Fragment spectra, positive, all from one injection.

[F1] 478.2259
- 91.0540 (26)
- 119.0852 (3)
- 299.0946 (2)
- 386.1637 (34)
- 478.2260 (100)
Tentative composition C34H28N3+. RT 5.4 min.
Peaks:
- 478.2260: precursor
- 386.1637: C27H20N3+ (C7H8 lost)
- 119.0852: C9H11+
- 91.0540: C7H7+
Structure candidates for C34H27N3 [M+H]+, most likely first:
- Nc1c2c(nc3c1c(-c1ccccc1)c(-c1ccccc1)n3Cc1ccccc1)-c1ccccc1CC2 0.10
- none of these 0.90

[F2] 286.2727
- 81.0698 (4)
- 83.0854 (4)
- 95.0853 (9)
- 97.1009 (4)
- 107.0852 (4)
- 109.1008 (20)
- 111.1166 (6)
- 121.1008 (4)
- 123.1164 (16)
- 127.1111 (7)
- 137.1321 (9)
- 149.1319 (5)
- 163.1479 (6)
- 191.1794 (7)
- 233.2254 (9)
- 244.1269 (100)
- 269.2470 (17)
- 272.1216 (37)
Likely formula C17H32O2 ([M+NH4]+, ion C17H36NO2+). RT 5.4 min.

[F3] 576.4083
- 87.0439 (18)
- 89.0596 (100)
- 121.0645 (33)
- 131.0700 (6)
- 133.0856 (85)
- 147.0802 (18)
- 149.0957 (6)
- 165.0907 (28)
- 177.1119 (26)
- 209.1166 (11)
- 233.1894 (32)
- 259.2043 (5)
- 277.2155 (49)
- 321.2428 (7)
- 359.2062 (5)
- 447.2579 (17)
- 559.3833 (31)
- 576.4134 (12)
Tentatively Anapoe-X-114, CC(C)(C)CC(C)(C)c1ccc(OCCOCCOCCOCCOCCOCCOCCOCCO)cc1 (C30H54O9, [M+NH4]+). RT 5.3 min.
Peaks:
- 576.4134: precursor
- 559.3833: C30H55O9+ (NH3 lost)
- 447.2579: C22H39O9+
- 359.2062: C18H31O7+
- 277.2155: C18H29O2+
- 259.2043: C18H27O+
- 233.1894: C16H25O+
- 209.1166: C12H17O3+
- 177.1119: C8H17O4+
- 165.0907: C10H13O2+
- 149.0957: C10H13O+
- 147.0802: C10H11O+
- 133.0856: C6H13O3+
- 131.0700: C6H11O3+
- 121.0645: C8H9O+
- 89.0596: C4H9O2+
- 87.0439: C4H7O2+
Structure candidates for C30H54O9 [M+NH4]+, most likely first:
- Anapoe-X-114, CC(C)(C)CC(C)(C)c1ccc(OCCOCCOCCOCCOCCOCCOCCOCCO)cc1 0.53
- CCCCCCCCc1ccc(OCCOCCOCCOCCOCCOCCOCCOCCO)cc1 0.11
- none of these 0.36

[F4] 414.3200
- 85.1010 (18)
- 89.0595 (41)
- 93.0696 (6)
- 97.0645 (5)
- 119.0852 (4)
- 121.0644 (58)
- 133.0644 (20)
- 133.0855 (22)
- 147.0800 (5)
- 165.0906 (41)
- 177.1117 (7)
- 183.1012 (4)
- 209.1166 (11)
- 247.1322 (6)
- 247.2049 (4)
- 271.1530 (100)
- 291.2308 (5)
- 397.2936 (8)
Likely formula C23H40O5 ([M+NH4]+, ion C23H44NO5+). RT 5.6 min.
Peaks:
- 397.2936: C23H41O5+ (NH3 lost)
- 271.1530: C14H23O5+
- 209.1166: C12H17O3+
- 183.1012: C10H15O3+
- 165.0906: C10H13O2+
- 147.0800: C10H11O+
- 133.0644: C9H9O+
- 121.0644: C8H9O+
- 97.0645: C6H9O+
- 93.0696: C7H9+
- 85.1010: C6H13+
Structure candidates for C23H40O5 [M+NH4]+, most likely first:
- CCCCCCC(C)(C)c1ccc(OCCOCCOCCOCCO)cc1 0.30
- none of these 0.70

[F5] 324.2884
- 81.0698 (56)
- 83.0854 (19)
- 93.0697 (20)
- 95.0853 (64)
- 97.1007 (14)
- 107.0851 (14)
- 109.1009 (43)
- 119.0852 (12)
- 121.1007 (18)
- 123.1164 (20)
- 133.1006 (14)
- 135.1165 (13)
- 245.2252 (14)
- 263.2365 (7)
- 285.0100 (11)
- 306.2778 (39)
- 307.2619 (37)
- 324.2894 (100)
Likely formula C20H37NO2 ([M+H]+, ion C20H38NO2+). RT 5.7 min.
Peaks:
- 324.2894: precursor
- 307.2619: C20H35O2+ (NH3 lost)
- 306.2778: C20H36NO+ (H2O lost)
- 263.2365: C18H31O+ (C2H7NO lost)
- 245.2252: C18H29+ (C2H9NO2 lost)
- 135.1165: C10H15+
- 133.1006: C10H13+
- 123.1164: C9H15+
- 121.1007: C9H13+
- 119.0852: C9H11+
- 109.1009: C8H13+
- 107.0851: C8H11+
- 97.1007: C7H13+
- 95.0853: C7H11+
- 93.0697: C7H9+
- 83.0854: C6H11+
- 81.0698: C6H9+

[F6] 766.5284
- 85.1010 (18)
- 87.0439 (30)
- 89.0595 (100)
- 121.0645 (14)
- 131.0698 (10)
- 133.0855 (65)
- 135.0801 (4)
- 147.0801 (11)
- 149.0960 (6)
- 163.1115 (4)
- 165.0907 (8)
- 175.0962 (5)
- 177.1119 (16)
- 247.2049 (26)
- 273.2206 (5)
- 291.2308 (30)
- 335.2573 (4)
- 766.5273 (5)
[M+NH4]+ of C39H72O13; a weak lead is CCCCCCCCCc1ccc(OCCOCCOCCOCCOCCOCCOCCOCCOCCOCCOCCOCCO)cc1 or something close to it. RT 5.5 min.
Peaks:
- 766.5273: precursor
- 335.2573: C21H35O3+
- 291.2308: C19H31O2+
- 273.2206: C19H29O+
- 247.2049: C17H27O+
- 177.1119: C8H17O4+
- 175.0962: C8H15O4+
- 165.0907: C10H13O2+
- 163.1115: C11H15O+
- 149.0960: C10H13O+
- 147.0801: C10H11O+
- 135.0801: C9H11O+
- 133.0855: C6H13O3+
- 131.0698: C6H11O3+
- 121.0645: C8H9O+
- 89.0595: C4H9O2+
- 87.0439: C4H7O2+
- 85.1010: C6H13+
Structure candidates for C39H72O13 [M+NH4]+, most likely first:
- CCCCCCCCCc1ccc(OCCOCCOCCOCCOCCOCCOCCOCCOCCOCCOCCOCCO)cc1 0.33
- CCCCCCC(C)(C)c1ccc(OCCOCCOCCOCCOCCOCCOCCOCCOCCOCCOCCOCCO)cc1 0.04
- none of these 0.63

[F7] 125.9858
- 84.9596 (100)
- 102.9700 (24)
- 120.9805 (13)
Probably not a sample metabolite as such: calcium adduct ion, CaC3H4NO2+. RT 5.4 min.

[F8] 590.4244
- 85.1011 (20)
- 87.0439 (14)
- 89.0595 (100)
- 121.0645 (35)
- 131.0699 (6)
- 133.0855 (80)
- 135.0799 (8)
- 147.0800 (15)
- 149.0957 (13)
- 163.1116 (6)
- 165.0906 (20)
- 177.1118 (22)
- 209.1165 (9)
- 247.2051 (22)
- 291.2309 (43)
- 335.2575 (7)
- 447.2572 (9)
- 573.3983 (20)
[M+NH4]+ of C31H56O9; a weak lead is CCCCCCCCCc1ccc(OCCOCCOCCOCCOCCOCCOCCOCCO)cc1 or something close to it. RT 5.6 min.
Peaks:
- 573.3983: C31H57O9+ (NH3 lost)
- 447.2572: C22H39O9+
- 291.2309: C19H31O2+
- 247.2051: C17H27O+
- 209.1165: C12H17O3+
- 165.0906: C10H13O2+
- 163.1116: C11H15O+
- 149.0957: C10H13O+
- 147.0800: C10H11O+
- 135.0799: C9H11O+
- 131.0699: C6H11O3+
- 121.0645: C8H9O+
- 87.0439: C4H7O2+
- 85.1011: C6H13+
Structure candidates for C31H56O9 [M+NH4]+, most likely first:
- CCCCCCCCCc1ccc(OCCOCCOCCOCCOCCOCCOCCOCCO)cc1 0.30
- CCCCCCC(C)(C)c1ccc(OCCOCCOCCOCCOCCOCCOCCOCCO)cc1 0.20
- none of these 0.50

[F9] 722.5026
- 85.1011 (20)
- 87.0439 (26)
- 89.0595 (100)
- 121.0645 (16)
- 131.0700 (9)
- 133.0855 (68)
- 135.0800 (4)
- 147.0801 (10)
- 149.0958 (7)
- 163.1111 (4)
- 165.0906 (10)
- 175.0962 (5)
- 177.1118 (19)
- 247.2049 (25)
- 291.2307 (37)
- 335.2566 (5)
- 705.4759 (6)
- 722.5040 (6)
[M+NH4]+ of C37H68O12; a weak lead is CCCCCCCCCc1ccc(OCCOCCOCCOCCOCCOCCOCCOCCOCCOCCOCCO)cc1 or something close to it. RT 5.5 min.
Peaks:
- 722.5040: precursor
- 705.4759: C37H69O12+ (NH3 lost)
- 335.2566: C21H35O3+
- 291.2307: C19H31O2+
- 247.2049: C17H27O+
- 177.1118: C8H17O4+
- 175.0962: C8H15O4+
- 165.0906: C10H13O2+
- 163.1111: C11H15O+
- 149.0958: C10H13O+
- 147.0801: C10H11O+
- 135.0800: C9H11O+
- 133.0855: C6H13O3+
- 131.0700: C6H11O3+
- 121.0645: C8H9O+
- 89.0595: C4H9O2+
- 87.0439: C4H7O2+
- 85.1011: C6H13+
Structure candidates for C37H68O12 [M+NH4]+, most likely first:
- CCCCCCCCCc1ccc(OCCOCCOCCOCCOCCOCCOCCOCCOCCOCCOCCO)cc1 0.37
- CCCCCCC(C)(C)c1ccc(OCCOCCOCCOCCOCCOCCOCCOCCOCCOCCOCCO)cc1 0.11
- CCC(C)CCC(CC)c1ccc(OCCOCCOCCOCCOCCOCCOCCOCCOCCOCCOCCO)cc1 0.06
- none of these 0.46

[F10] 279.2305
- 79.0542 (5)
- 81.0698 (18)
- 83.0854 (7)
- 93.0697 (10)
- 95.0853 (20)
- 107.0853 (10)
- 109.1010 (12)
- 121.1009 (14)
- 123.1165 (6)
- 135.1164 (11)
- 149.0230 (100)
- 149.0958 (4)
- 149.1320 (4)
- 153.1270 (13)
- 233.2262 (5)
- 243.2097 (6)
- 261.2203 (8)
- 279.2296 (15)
The ion is C18H31O2+. RT 5.6 min.
Peaks:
- 279.2296: precursor
- 261.2203: C18H29O+ (H2O lost)
- 243.2097: C18H27+ (2 H2O lost)
- 233.2262: C17H29+ (CH2O2 lost)
- 153.1270: C10H17O+
- 149.1320: C11H17+
- 135.1164: C10H15+
- 123.1165: C9H15+
- 121.1009: C9H13+
- 109.1010: C8H13+
- 107.0853: C8H11+
- 95.0853: C7H11+
- 93.0697: C7H9+
- 83.0854: C6H11+
- 81.0698: C6H9+
- 79.0542: C6H7+

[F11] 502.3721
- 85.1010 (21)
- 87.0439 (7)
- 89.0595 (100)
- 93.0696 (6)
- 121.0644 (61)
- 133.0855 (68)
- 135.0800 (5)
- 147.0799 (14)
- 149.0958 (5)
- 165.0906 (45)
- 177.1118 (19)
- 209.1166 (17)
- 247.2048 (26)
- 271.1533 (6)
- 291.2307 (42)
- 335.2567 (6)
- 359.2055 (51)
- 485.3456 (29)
[M+NH4]+ of C27H48O7; a weak lead is CCCCCCCCCc1ccc(OCCOCCOCCOCCOCCOCCO)cc1 or something close to it. RT 5.6 min.
Peaks:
- 485.3456: C27H49O7+ (NH3 lost)
- 359.2055: C18H31O7+
- 271.1533: C14H23O5+
- 247.2048: C17H27O+
- 209.1166: C12H17O3+
- 165.0906: C10H13O2+
- 149.0958: C10H13O+
- 147.0799: C10H11O+
- 135.0800: C9H11O+
- 121.0644: C8H9O+
- 93.0696: C7H9+
- 87.0439: C4H7O2+
- 85.1010: C6H13+
Structure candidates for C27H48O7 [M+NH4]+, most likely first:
- CCCCCCC(C)(C)c1ccc(OCCOCCOCCOCCOCCOCCO)cc1 0.21
- CCCCCCCCCc1ccc(OCCOCCOCCOCCOCCOCCO)cc1 0.14
- none of these 0.65

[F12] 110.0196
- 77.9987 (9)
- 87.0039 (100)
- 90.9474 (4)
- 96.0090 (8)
Probably not a sample metabolite as such: magnesium adduct ion, MgC2H4N3O+. This scan alone may not settle the call. RT 5.4 min.

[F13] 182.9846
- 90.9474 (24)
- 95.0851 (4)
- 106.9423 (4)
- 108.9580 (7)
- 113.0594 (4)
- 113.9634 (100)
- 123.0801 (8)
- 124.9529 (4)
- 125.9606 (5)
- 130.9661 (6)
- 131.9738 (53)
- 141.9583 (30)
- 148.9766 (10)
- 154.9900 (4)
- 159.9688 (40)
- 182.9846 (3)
Likely inorganic or metal-containing ion. RT 5.6 min.

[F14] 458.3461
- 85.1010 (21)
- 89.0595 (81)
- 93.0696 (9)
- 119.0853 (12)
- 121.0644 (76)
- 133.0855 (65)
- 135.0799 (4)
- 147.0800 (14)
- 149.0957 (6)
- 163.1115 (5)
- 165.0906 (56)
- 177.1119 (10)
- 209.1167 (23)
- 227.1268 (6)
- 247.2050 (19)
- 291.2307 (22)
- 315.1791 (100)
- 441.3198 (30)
[M+NH4]+ of C25H44O6; a weak lead is CCCCCCCCCc1ccc(OCCOCCOCCOCCOCCO)cc1 or something close to it. Likely class: Benzene and substituted derivatives. RT 5.6 min.
Peaks:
- 441.3198: C25H45O6+ (NH3 lost)
- 315.1791: C16H27O6+
- 247.2050: C17H27O+
- 227.1268: C12H19O4+
- 209.1167: C12H17O3+
- 165.0906: C10H13O2+
- 163.1115: C11H15O+
- 149.0957: C10H13O+
- 147.0800: C10H11O+
- 121.0644: C8H9O+
- 119.0853: C9H11+
- 93.0696: C7H9+
- 85.1010: C6H13+
Structure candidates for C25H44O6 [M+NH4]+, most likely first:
- CCCCCCC(C)(C)c1ccc(OCCOCCOCCOCCOCCO)cc1 0.28
- CCCCCCCCCc1ccc(OCCOCCOCCOCCOCCO)cc1 0.14
- none of these 0.58

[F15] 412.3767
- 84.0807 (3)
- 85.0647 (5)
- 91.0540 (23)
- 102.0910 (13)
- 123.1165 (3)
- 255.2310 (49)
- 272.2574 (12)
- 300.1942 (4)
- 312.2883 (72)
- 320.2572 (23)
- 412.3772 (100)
Likely formula C25H49NO3 ([M+H]+, ion C25H50NO3+). This scan alone may not settle the call. RT 5.2 min.
Peaks:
- 412.3772: precursor
- 312.2883: C19H38NO2+
- 272.2574: C16H34NO2+
- 255.2310: C16H31O2+
- 123.1165: C9H15+
- 102.0910: C5H12NO+
- 91.0540: C7H7+
- 85.0647: C5H9O+
- 84.0807: C5H10N+
Structure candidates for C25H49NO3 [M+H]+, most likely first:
- CCCCCCCCCCCCCC(=O)OCCN1C(C)(C)CC(O)CC1(C)C (in silico) 0.15
- none of these 0.85

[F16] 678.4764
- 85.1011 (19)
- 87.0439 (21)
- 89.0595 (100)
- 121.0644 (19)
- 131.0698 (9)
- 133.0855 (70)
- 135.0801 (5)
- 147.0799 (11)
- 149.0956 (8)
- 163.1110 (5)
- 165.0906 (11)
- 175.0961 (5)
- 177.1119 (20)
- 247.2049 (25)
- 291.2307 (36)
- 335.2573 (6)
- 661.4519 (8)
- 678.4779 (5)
[M+NH4]+ of C35H64O11; a weak lead is CCCCCCCCCc1ccc(OCCOCCOCCOCCOCCOCCOCCOCCOCCOCCO)cc1 or something close to it. RT 5.6 min.
Peaks:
- 678.4779: precursor
- 661.4519: C35H65O11+ (NH3 lost)
- 335.2573: C21H35O3+
- 291.2307: C19H31O2+
- 247.2049: C17H27O+
- 177.1119: C8H17O4+
- 175.0961: C8H15O4+
- 165.0906: C10H13O2+
- 163.1110: C11H15O+
- 149.0956: C10H13O+
- 147.0799: C10H11O+
- 135.0801: C9H11O+
- 133.0855: C6H13O3+
- 131.0698: C6H11O3+
- 121.0644: C8H9O+
- 89.0595: C4H9O2+
- 87.0439: C4H7O2+
- 85.1011: C6H13+
Structure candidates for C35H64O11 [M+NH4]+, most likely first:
- CCCCCCCCCc1ccc(OCCOCCOCCOCCOCCOCCOCCOCCOCCOCCO)cc1 0.18
- CCCCCCC(C)(C)c1ccc(OCCOCCOCCOCCOCCOCCOCCOCCOCCOCCO)cc1 0.14
- CC(C)CC(C)CC(C)c1ccc(OCCOCCOCCOCCOCCOCCOCCOCCOCCOCCO)cc1 0.06
- none of these 0.62

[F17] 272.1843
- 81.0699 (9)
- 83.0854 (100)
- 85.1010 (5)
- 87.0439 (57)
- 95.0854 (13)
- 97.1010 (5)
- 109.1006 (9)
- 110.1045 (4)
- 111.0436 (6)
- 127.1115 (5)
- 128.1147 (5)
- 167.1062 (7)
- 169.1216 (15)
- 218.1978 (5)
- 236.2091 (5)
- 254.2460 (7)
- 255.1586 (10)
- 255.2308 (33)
Tentatively 6-(2-methylprop-2-enoyloxy)hexyl 2-methylprop-2-enoate, C=C(C)C(=O)OCCCCCCOC(=O)C(=C)C (C14H22O4, [M+NH4]+). RT 5.2 min.
Peaks:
- 255.1586: C14H23O4+ (NH3 lost)
- 169.1216: C10H17O2+
- 167.1062: C10H15O2+
- 127.1115: C8H15O+
- 111.0436: C6H7O2+
- 109.1006: C8H13+
- 97.1010: C7H13+
- 95.0854: C7H11+
- 87.0439: C4H7O2+
- 85.1010: C6H13+
- 83.0854: C6H11+
- 81.0699: C6H9+
Structure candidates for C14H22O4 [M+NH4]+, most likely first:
- 6-(2-methylprop-2-enoyloxy)hexyl 2-methylprop-2-enoate, C=C(C)C(=O)OCCCCCCOC(=O)C(=C)C 0.61
- 6-but-2-enoyloxyhexyl but-2-enoate, CC=CC(=O)OCCCCCCOC(=O)C=CC 0.05
- none of these 0.34

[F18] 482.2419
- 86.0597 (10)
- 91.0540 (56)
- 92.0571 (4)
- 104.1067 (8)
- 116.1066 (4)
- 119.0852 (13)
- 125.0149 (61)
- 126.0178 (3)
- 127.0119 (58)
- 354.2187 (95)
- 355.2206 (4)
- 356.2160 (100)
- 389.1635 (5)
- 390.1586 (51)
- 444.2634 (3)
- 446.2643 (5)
Small ions: 119.0852 C9H11+, 104.1067 C5H14NO+, 91.0540 C7H7+, 86.0597 C4H8NO+. Possible markers: 91.0540 (benzyl or tropylium). No confident formula. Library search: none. RT 5.3 min.

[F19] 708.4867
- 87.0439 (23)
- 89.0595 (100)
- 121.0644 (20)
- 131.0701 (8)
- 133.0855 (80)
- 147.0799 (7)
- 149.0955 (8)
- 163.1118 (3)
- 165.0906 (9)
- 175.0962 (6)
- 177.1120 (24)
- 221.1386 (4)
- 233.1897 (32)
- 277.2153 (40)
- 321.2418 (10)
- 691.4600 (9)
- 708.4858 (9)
Tentatively Octoxynol-11, CC(C)(C)CC(C)(C)c1ccc(OCCOCCOCCOCCOCCOCCOCCOCCOCCOCCOCCO)cc1 (C36H66O12, [M+NH4]+). RT 5.2 min.
Peaks:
- 708.4858: precursor
- 691.4600: C36H67O12+ (NH3 lost)
- 321.2418: C20H33O3+
- 277.2153: C18H29O2+
- 233.1897: C16H25O+
- 177.1120: C8H17O4+
- 175.0962: C8H15O4+
- 165.0906: C10H13O2+
- 149.0955: C10H13O+
- 147.0799: C10H11O+
- 133.0855: C6H13O3+
- 131.0701: C6H11O3+
- 121.0644: C8H9O+
- 89.0595: C4H9O2+
- 87.0439: C4H7O2+
Structure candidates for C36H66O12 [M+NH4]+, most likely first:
- Octoxynol-11, CC(C)(C)CC(C)(C)c1ccc(OCCOCCOCCOCCOCCOCCOCCOCCOCCOCCOCCO)cc1 0.58
- CCCCCCCCc1ccc(OCCOCCOCCOCCOCCOCCOCCOCCOCCOCCOCCO)cc1 0.08
- none of these 0.34

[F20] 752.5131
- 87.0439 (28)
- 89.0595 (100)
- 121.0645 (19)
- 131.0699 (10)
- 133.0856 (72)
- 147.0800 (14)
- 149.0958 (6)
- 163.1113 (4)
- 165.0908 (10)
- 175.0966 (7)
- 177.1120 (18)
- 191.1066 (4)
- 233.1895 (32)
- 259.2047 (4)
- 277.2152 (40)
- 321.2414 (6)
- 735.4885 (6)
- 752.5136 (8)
Tentatively CC(C)(C)CC(C)(C)c1ccc(OCCOCCOCCOCCOCCOCCOCCOCCOCCOCCOCCOCCO)cc1 (C38H70O13, [M+NH4]+). RT 5.2 min.
Peaks:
- 752.5136: precursor
- 735.4885: C38H71O13+ (NH3 lost)
- 321.2414: C20H33O3+
- 277.2152: C18H29O2+
- 233.1895: C16H25O+
- 191.1066: C12H15O2+
- 177.1120: C8H17O4+
- 175.0966: C8H15O4+
- 165.0908: C10H13O2+
- 149.0958: C10H13O+
- 147.0800: C10H11O+
- 133.0856: C6H13O3+
- 131.0699: C6H11O3+
- 121.0645: C8H9O+
- 89.0595: C4H9O2+
- 87.0439: C4H7O2+
Structure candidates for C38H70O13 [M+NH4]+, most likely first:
- CC(C)(C)CC(C)(C)c1ccc(OCCOCCOCCOCCOCCOCCOCCOCCOCCOCCOCCOCCO)cc1 0.59
- CCCCCCCCc1ccc(OCCOCCOCCOCCOCCOCCOCCOCCOCCOCCOCCOCCO)cc1 0.08
- none of these 0.33

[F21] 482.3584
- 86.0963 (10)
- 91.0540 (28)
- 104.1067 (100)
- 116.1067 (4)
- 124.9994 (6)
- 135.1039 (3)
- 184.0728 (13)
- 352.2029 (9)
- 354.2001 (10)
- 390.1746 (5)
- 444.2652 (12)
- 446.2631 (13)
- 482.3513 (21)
Likely formula C24H52NO6P ([M+H]+, ion C24H53NO6P+). RT 5.2 min.
Peaks:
- 184.0728: C5H15NO4P+
- 124.9994: C2H6O4P+
- 104.1067: C5H14NO+
- 91.0540: C7H7+
- 86.0963: C5H12N+

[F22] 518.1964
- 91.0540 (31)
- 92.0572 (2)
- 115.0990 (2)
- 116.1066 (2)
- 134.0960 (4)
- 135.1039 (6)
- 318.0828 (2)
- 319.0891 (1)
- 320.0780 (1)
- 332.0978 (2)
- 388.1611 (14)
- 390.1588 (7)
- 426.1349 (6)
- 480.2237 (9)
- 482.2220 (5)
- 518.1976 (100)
Small ions: 134.0960 C9H12N+, 116.1066 C6H14NO+, 91.0540 C7H7+. Possible markers: 91.0540 (benzyl or tropylium). No confident formula. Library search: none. RT 5.3 min.

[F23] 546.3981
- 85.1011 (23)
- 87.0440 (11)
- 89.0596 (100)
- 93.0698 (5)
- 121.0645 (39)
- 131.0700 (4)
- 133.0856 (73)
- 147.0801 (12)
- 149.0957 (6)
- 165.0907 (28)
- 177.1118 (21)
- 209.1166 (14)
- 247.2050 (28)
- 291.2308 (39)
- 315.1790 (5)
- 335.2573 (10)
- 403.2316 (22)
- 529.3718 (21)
[M+NH4]+ of C29H52O8; a weak lead is CCCCCCCCCc1ccc(OCCOCCOCCOCCOCCOCCOCCO)cc1 or something close to it. RT 5.6 min.
Peaks:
- 529.3718: C29H53O8+ (NH3 lost)
- 403.2316: C20H35O8+
- 315.1790: C16H27O6+
- 291.2308: C19H31O2+
- 247.2050: C17H27O+
- 209.1166: C12H17O3+
- 165.0907: C10H13O2+
- 149.0957: C10H13O+
- 147.0801: C10H11O+
- 131.0700: C6H11O3+
- 121.0645: C8H9O+
- 93.0698: C7H9+
- 87.0440: C4H7O2+
- 85.1011: C6H13+
Structure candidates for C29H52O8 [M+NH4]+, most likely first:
- CCCCCCCCCc1ccc(OCCOCCOCCOCCOCCOCCOCCO)cc1 0.22
- CCCCCCC(C)(C)c1ccc(OCCOCCOCCOCCOCCOCCOCCO)cc1 0.18
- none of these 0.60

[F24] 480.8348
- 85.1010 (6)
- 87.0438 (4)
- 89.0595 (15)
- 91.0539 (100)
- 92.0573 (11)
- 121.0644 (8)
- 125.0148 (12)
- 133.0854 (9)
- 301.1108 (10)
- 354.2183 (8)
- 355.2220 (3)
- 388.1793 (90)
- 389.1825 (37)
Small ions: 133.0854 C6H13O3+, 121.0644 C8H9O+, 91.0539 C7H7+, 89.0595 C4H9O2+, 85.1010 C6H13+. Possible markers: 91.0539 (benzyl or tropylium). No confident formula. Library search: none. RT 5.5 min.

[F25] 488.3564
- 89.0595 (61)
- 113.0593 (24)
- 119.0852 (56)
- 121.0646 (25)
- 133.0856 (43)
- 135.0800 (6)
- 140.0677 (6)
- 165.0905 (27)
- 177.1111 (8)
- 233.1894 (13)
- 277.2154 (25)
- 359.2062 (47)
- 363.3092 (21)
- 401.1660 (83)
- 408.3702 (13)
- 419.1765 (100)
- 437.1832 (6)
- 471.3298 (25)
The ion is C26H50NO7+. RT 5.3 min.
Peaks:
- 471.3298: C26H47O7+ (NH3 lost)
- 363.3092: C20H43O5+
- 359.2062: C18H31O7+
- 233.1894: C16H25O+
- 165.0905: C10H13O2+
- 135.0800: C9H11O+
- 121.0646: C8H9O+
- 119.0852: C9H11+
- 113.0593: C6H9O2+

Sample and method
Organism or sample type: Homo sapiens
Mass spectrometer: Q Exactive
Preparation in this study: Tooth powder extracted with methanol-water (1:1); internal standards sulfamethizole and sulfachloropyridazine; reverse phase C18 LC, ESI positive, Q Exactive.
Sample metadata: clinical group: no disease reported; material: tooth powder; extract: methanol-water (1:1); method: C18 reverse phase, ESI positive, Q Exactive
Dataset: phase2 1000 teeth
MassIVE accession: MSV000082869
